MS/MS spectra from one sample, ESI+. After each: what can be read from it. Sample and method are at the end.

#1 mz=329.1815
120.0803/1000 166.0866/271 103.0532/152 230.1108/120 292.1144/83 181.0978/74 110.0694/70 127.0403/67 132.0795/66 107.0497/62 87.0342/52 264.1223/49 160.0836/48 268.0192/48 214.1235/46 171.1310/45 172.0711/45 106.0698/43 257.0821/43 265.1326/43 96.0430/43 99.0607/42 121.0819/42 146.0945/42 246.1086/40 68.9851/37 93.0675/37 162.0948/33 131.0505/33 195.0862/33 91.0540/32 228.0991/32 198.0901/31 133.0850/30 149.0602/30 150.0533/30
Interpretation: Tentative composition C14H25N4O5+. The call may need more than this one scan. Retention 47 s.
Candidates for C14H24N4O5 [M+H]+, with the chance of each: Val-Pro-Asn, CC(C)C(N)C(=O)N1CCCC1C(=O)NC(CC(N)=O)C(=O)O, p=24% | other, p=76%
Peak assignments: 103.0532 = C8H7+ | 107.0497 = C7H7O+ | 120.0803 = C8H10N+ | 132.0795 = C9H10N+ | 166.0866 = C9H12NO2+ | 172.0711 = C6H10N3O3+ | 181.0978 = C9H13N2O2+ | 230.1108 = C9H16N3O4+

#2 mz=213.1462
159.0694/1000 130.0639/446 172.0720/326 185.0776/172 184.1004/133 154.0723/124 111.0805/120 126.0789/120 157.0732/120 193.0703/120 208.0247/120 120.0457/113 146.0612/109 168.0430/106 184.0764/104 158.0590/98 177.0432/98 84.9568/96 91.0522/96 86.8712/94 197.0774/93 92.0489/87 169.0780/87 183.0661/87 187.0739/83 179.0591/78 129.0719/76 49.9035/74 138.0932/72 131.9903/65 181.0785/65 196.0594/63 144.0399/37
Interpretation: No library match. No confident formula. Neutral losses: C3H9N to 154.0723. Retention 276 s.

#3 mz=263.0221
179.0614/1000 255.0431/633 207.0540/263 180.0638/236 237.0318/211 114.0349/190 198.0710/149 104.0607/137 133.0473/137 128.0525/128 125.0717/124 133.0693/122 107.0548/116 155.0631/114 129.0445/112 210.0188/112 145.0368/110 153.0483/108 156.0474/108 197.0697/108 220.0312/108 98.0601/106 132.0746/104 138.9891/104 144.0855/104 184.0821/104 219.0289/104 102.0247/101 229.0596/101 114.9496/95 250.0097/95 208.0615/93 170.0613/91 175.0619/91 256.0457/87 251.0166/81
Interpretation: Tentative composition C13H8KN2O2+. This ion alone may not settle the call. Much of the strong signal is not assigned to this ion. Retention 290 s.

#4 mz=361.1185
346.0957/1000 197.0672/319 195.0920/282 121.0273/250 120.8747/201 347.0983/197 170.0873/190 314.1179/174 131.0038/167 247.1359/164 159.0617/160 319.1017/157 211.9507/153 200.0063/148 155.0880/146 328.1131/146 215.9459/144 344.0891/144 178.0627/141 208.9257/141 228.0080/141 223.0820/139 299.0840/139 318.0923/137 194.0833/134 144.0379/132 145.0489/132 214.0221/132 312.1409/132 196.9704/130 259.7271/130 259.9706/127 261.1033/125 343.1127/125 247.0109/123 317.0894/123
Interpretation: Tentative composition C21H17N2O4+. Retention 335 s.

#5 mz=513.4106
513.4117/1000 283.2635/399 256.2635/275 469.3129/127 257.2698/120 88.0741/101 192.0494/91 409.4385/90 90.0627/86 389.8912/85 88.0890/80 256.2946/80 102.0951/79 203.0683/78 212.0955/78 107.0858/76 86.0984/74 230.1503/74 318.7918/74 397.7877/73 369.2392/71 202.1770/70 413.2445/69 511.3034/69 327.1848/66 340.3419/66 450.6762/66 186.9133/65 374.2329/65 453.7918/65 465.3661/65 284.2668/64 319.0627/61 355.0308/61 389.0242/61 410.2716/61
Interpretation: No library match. No confident formula. By mass alone: 107.0858 C8H11+, 88.0741 C4H10NO+. Retention 607 s.

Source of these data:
Organism listed for the study: Homo sapiens
Instrument: maXis
Preparation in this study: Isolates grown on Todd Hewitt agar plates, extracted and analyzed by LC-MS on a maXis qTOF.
Sample metadata: medium: Todd Hewitt agar; material: clinical isolate from cystic fibrosis patient
Title: CF Strains Todd Hewitt Agar
Tags: Cystic fibrosis, bacterial isolates
